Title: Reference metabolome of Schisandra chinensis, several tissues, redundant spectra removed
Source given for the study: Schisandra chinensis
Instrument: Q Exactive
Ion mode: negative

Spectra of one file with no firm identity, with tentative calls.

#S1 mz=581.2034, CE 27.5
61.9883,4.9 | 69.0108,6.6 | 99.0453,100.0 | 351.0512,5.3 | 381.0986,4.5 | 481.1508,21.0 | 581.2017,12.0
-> Ion formula probably C31H33O11-. Confidence 0.87.
Fragment ions: 581.2017 C31H33O11- precursor; 481.1508 C26H25O9-; 381.0986 C21H17O7-; 351.0512 C19H11O7-; 99.0453 C5H7O2-

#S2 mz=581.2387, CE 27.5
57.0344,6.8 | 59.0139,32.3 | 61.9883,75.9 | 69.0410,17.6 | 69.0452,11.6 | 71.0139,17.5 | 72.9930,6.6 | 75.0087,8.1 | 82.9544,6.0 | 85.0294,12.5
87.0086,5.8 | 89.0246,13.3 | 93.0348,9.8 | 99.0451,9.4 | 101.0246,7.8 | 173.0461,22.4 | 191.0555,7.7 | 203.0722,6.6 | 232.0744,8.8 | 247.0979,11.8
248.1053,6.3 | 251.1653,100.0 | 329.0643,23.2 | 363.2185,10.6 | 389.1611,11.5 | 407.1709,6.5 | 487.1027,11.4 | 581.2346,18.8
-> Small ions: 173.0461 C7H9O5-, 101.0246 C4H5O3-, 99.0451 C5H7O2-, 93.0348 C6H5O-, 89.0246 C3H5O3-, 87.0086 C3H3O3-, 85.0294 C4H5O2-, 75.0087 C2H3O3-, 72.9930 C2HO3-, 71.0139 C3H3O2-, 59.0139 C2H3O2-, 57.0344 C3H5O-. Formula: undetermined. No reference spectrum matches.

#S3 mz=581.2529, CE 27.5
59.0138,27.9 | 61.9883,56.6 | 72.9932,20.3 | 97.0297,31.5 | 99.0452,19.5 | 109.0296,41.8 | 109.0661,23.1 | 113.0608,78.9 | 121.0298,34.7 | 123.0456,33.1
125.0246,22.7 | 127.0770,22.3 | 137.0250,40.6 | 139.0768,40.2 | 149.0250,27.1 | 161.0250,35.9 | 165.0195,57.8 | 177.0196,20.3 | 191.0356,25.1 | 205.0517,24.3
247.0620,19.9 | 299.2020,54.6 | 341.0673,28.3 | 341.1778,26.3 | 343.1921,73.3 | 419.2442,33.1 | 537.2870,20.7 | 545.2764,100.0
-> Precursor loses HCl to 545.2764. Small ions: 139.0768 C8H11O2-, 127.0770 C7H11O2-, 125.0246 C6H5O3-, 123.0456 C7H7O2-, 113.0608 C6H9O2-, 109.0661 C7H9O-, 109.0296 C6H5O2-, 99.0452 C5H7O2-, 97.0297 C5H5O2-, 72.9932 C2HO3-, 59.0138 C2H3O2-. Formula: undetermined. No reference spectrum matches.

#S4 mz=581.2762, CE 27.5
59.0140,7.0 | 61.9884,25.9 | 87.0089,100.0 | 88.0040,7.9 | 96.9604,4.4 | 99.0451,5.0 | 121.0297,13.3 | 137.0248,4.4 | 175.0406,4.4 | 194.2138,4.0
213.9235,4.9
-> Small ions: 87.0089 C3H3O3-, 59.0140 C2H3O2-. Formula: undetermined. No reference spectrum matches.

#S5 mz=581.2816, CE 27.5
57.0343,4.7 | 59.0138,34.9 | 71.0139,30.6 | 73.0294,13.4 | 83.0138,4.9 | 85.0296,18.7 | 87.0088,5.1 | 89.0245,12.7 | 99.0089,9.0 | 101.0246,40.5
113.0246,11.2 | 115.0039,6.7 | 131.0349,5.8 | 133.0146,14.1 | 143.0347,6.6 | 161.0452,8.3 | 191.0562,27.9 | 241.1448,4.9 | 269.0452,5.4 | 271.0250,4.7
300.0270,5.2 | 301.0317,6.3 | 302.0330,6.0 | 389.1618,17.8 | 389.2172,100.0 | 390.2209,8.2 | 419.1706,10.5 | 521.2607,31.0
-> The ion is C26H45O14-. Confidence 0.99.
Fragment ions: 521.2607 C24H41O12- loss of C2H4O2; 269.0452 C15H9O5-; 241.1448 C13H21O4-; 191.0562 C7H11O6-; 161.0452 C6H9O5-; 143.0347 C6H7O4-; 133.0146 C4H5O5-; 131.0349 C5H7O4-; 115.0039 C4H3O4-; 113.0246 C5H5O3-; 101.0246 C4H5O3-; 99.0089 C4H3O3-; 89.0245 C3H5O3-; 87.0088 C3H3O3-; 85.0296 C4H5O2-; 83.0138 C4H3O2-; 73.0294 C3H5O2-; 71.0139 C3H3O2-; 59.0138 C2H3O2-; 57.0343 C3H5O-

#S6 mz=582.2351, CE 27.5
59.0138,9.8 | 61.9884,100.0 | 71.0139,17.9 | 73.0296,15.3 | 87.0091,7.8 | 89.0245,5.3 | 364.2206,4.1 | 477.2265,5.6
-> Small ions: 89.0245 C3H5O3-, 87.0091 C3H3O3-, 73.0296 C3H5O2-, 71.0139 C3H3O2-, 59.0138 C2H3O2-. Formula: undetermined. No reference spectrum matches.

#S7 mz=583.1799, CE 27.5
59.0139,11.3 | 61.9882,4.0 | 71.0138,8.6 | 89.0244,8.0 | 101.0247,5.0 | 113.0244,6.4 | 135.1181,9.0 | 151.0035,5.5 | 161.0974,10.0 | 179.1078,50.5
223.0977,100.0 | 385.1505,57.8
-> Small ions: 135.1181 C10H15-, 113.0244 C5H5O3-, 89.0244 C3H5O3-, 71.0138 C3H3O2-, 59.0139 C2H3O2-. Formula: undetermined. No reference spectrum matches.

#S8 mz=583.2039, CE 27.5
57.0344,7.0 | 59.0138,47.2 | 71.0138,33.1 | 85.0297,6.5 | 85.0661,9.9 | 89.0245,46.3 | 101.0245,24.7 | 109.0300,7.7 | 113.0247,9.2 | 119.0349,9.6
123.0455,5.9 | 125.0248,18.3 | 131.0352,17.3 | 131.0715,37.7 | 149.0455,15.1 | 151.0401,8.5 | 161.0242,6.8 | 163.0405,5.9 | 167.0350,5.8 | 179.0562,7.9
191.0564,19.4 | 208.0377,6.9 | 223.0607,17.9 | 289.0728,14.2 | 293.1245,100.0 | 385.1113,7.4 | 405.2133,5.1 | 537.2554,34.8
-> Likely formula C27H36O14 ([M-H]-, ion C27H35O14-). Confidence 0.81.
Fragment ions: 293.1245 C12H21O8-; 289.0728 C15H13O6-; 223.0607 C11H11O5-; 191.0564 C7H11O6-; 179.0562 C6H11O6-; 167.0350 C8H7O4-; 163.0405 C9H7O3-; 161.0242 C9H5O3-; 151.0401 C8H7O3-; 149.0455 C5H9O5-; 131.0715 C6H11O3-; 131.0352 C5H7O4-; 125.0248 C6H5O3-; 123.0455 C7H7O2-; 119.0349 C4H7O4-; 113.0247 C5H5O3-; 109.0300 C6H5O2-; 101.0245 C4H5O3-; 89.0245 C3H5O3-; 85.0661 C5H9O-; 85.0297 C4H5O2-; 71.0138 C3H3O2-; 59.0138 C2H3O2-; 57.0344 C3H5O-

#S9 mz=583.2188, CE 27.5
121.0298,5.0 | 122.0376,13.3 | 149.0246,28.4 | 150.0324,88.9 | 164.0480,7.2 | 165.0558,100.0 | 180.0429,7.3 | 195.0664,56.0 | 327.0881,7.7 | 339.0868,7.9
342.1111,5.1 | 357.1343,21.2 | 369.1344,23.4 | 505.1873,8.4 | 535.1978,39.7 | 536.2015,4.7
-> Tentatively buddlenol B, COc1cc(C(O)C(CO)Oc2c(OC)cc(C3Oc4c(OC)cc(C=CCO)cc4C3CO)cc2OC)ccc1O or a related isomer (C31H36O11, [M-H]-). Confidence 0.51.
Chance of each structure for C31H36O11 [M-H]-: buddlenol B, COc1cc(C(O)C(CO)Oc2c(OC)cc(C3Oc4c(OC)cc(C=CCO)cc4C3CO)cc2OC)ccc1O (35%); Ficusesquilignan A, COc1cc(C(O)C(CO)Oc2ccc(C3OCC4C(c5cc(OC)c(O)c(OC)c5)OCC34)cc2OC)ccc1O (3%); other (62%)
Fragment ions: 535.1978 C30H31O9- loss of CH4O2; 505.1873 C29H29O8- loss of C2H6O3; 369.1344 C21H21O6-; 357.1343 C20H21O6-; 327.0881 C18H15O6-; 195.0664 C10H11O4-; 165.0558 C9H9O3-; 150.0324 C8H6O3-•; 149.0246 C8H5O3-; 122.0376 C7H6O2-•; 121.0298 C7H5O2-

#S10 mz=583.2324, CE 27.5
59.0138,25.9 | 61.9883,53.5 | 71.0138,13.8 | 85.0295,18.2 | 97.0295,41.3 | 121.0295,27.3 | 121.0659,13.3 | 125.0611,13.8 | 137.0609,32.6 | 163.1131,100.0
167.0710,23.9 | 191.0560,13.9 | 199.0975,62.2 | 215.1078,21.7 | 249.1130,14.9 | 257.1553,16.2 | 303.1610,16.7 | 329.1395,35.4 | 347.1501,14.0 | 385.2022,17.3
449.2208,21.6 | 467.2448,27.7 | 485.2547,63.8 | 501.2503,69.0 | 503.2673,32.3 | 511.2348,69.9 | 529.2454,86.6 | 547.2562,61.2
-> Ion formula probably C29H40ClO10-. Confidence 0.82.
Fragment ions: 547.2562 C29H39O10- loss of HCl; 529.2454 C29H37O9- loss of H3ClO; 511.2348 C29H35O8- loss of H5ClO2; 503.2673 C28H39O8- loss of CHClO2; 501.2503 C28H37O8- loss of CH3ClO2; 485.2547 C28H37O7- loss of CH3ClO3; 467.2448 C28H35O6-; 385.2022 C23H29O5-; 347.1501 C19H23O6-; 329.1395 C19H21O5-; 303.1610 C18H23O4-; 257.1553 C17H21O2-; 249.1130 C14H17O4-; 215.1078 C14H15O2-; 199.0975 C10H15O4-; 191.0560 C7H11O6-; 167.0710 C9H11O3-; 163.1131 C11H15O-; 137.0609 C8H9O2-; 125.0611 C7H9O2-; 121.0659 C8H9O-; 121.0295 C7H5O2-; 97.0295 C5H5O2-; 85.0295 C4H5O2-; 71.0138 C3H3O2-; 59.0138 C2H3O2-

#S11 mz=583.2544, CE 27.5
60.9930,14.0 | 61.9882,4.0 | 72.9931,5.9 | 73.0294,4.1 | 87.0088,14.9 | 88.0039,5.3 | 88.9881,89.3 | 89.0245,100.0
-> Ion formula probably C32H39O10-. Confidence 0.61.
Fragment ions: 89.0245 C3H5O3-; 88.9881 C2HO4-; 87.0088 C3H3O3-; 73.0294 C3H5O2-; 72.9931 C2HO3-; 60.9930 CHO3-

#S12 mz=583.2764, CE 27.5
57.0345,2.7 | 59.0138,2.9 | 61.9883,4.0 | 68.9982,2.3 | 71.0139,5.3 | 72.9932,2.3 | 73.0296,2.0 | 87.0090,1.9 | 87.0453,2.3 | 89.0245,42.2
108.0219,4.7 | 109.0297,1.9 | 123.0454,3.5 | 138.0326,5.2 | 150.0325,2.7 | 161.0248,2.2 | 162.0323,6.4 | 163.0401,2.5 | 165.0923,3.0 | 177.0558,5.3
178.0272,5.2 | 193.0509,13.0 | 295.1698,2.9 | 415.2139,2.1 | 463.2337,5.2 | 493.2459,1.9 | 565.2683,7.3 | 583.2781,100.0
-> Ion formula probably C29H43O12-. Confidence 0.84.
Fragment ions: 583.2781 C29H43O12- precursor; 493.2459 C26H37O9- loss of C3H6O3; 463.2337 C25H35O8-; 415.2139 C24H31O6-; 193.0509 C10H9O4-; 178.0272 C9H6O4-•; 177.0558 C10H9O3-; 165.0923 C10H13O2-; 163.0401 C9H7O3-; 162.0323 C9H6O3-•; 161.0248 C9H5O3-; 138.0326 C7H6O3-•; 123.0454 C7H7O2-; 109.0297 C6H5O2-; 108.0219 C6H4O2-•; 89.0245 C3H5O3-; 87.0453 C4H7O2-; 87.0090 C3H3O3-; 73.0296 C3H5O2-; 72.9932 C2HO3-; 71.0139 C3H3O2-; 68.9982 C3HO2-; 59.0138 C2H3O2-; 57.0345 C3H5O-

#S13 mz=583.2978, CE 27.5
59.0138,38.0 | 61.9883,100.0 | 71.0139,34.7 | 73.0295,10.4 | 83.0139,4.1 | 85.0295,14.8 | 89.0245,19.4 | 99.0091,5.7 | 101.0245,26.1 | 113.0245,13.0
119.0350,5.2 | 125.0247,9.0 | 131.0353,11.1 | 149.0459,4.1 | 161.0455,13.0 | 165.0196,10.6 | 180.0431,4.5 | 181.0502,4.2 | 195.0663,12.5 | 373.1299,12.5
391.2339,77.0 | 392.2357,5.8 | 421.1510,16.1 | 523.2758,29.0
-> Ion formula probably C26H47O14-. Confidence 0.83.
Fragment ions: 523.2758 C24H43O12- loss of C2H4O2; 391.2339 C19H35O8-; 195.0663 C10H11O4-; 181.0502 C9H9O4-; 165.0196 C8H5O4-; 161.0455 C6H9O5-; 149.0459 C5H9O5-; 131.0353 C5H7O4-; 125.0247 C6H5O3-; 119.0350 C4H7O4-; 113.0245 C5H5O3-; 101.0245 C4H5O3-; 99.0091 C4H3O3-; 89.0245 C3H5O3-; 85.0295 C4H5O2-; 83.0139 C4H3O2-; 73.0295 C3H5O2-; 71.0139 C3H3O2-; 59.0138 C2H3O2-

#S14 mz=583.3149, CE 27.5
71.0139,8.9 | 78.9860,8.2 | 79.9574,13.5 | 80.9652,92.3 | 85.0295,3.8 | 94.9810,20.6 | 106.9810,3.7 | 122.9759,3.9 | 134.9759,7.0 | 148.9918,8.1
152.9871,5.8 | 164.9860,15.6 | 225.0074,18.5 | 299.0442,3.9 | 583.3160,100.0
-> Tentatively the lipid SQMG 18:0 (C27H52O11S, [M-H]-). Confidence 0.53.
Fragment ions: 583.3160 C27H51O11S- precursor; 299.0442 C9H15O9S-; 225.0074 C6H9O7S-; 164.9860 C4H5O5S-; 152.9871 C3H5O5S-; 148.9918 C4H5O4S-; 134.9759 C3H3O4S-; 122.9759 C2H3O4S-; 106.9810 C2H3O3S-; 94.9810 CH3O3S-; 85.0295 C4H5O2-; 80.9652 HO3S-; 78.9860 CH3O2S-; 71.0139 C3H3O2-

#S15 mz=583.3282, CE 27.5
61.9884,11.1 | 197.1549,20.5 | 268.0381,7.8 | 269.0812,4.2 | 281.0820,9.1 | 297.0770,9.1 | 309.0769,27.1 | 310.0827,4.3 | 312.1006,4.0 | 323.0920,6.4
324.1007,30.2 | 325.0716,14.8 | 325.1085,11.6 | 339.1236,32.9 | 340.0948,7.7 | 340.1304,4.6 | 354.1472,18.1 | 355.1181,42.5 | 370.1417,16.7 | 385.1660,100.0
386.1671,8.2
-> Ion formula probably C34H47O8-. Confidence 0.60.
Fragment ions: 385.1660 C22H25O6-; 370.1417 C21H22O6-•; 354.1472 C21H22O5-•; 339.1236 C20H19O5-; 325.1085 C19H17O5-; 325.0716 C18H13O6-; 324.1007 C19H16O5-•; 309.0769 C18H13O5-; 297.0770 C17H13O5-; 281.0820 C17H13O4-; 197.1549 C12H21O2-

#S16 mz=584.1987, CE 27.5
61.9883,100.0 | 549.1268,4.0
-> Candidate ion formulas, none certain: C26H34NO14- (score 0.89, explains 88%). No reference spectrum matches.

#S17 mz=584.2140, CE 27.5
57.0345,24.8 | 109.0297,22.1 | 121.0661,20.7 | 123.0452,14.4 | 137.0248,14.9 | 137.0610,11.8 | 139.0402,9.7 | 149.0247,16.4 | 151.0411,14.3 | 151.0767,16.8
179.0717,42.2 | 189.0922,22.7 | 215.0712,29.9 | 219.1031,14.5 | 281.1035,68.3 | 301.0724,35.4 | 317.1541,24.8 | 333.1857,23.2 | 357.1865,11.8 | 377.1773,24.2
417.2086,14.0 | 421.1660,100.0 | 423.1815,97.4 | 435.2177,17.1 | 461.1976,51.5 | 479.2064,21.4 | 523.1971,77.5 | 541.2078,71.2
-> Precursor loses HNCO to 541.2078. Candidate ion formulas, none certain: C30H34NO11- (score 0.86, explains 92%). If right, neutral C30H35NO11, [M-H]-. Under C30H34NO11-: assigned ions: 541.2078 C29H33O10-, 523.1971 C29H31O9-, 461.1976 C28H29O6-, 435.2177 C27H31O5-, 423.1815 C25H27O6-, 421.1660 C25H25O6-, 417.2086 C27H29O4-, 377.1773 C24H25O4-, 357.1865 C25H25O2-, 333.1857 C23H25O2-, 301.0724 C16H13O6-, 281.1035 C14H17O6-, 219.1031 C13H15O3-, 215.0712 C13H11O3-, 189.0922 C12H13O2-, 179.0717 C10H11O3-, 151.0767 C9H11O2-, 151.0411 C8H7O3-, 149.0247 C8H5O3-, 139.0402 C7H7O3-, 137.0610 C8H9O2-, 137.0248 C7H5O3-, 123.0452 C7H7O2-, 121.0661 C8H9O-, 109.0297 C6H5O2-, 57.0345 C3H5O-. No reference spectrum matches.

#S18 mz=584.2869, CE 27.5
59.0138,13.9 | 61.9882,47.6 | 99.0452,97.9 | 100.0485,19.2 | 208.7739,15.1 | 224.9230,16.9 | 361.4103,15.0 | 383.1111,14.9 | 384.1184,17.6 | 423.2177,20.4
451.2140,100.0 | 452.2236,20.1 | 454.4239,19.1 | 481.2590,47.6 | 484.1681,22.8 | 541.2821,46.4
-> Precursor loses HNCO to 541.2821. Candidate ion formulas, none certain: C32H42NO9- (score 0.83, explains 61%). Under C32H42NO9-: fragment formulas: 541.2821 C31H41O8-, 481.2590 C29H37O6-, 452.2236 C30H30NO3-, 451.2140 C27H31O6-, 423.2177 C26H31O5-, 99.0452 C5H7O2-, 59.0138 C2H3O2-. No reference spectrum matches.

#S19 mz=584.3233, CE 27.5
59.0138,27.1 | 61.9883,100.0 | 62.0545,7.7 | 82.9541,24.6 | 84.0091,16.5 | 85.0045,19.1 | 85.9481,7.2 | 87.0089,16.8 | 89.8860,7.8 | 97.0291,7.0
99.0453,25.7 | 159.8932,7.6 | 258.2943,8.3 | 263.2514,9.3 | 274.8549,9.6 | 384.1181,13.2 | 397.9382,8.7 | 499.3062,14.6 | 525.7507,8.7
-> Small ions: 99.0453 C5H7O2-, 87.0089 C3H3O3-, 84.0091 C3H2NO2-, 59.0138 C2H3O2-. Formula: undetermined. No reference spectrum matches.
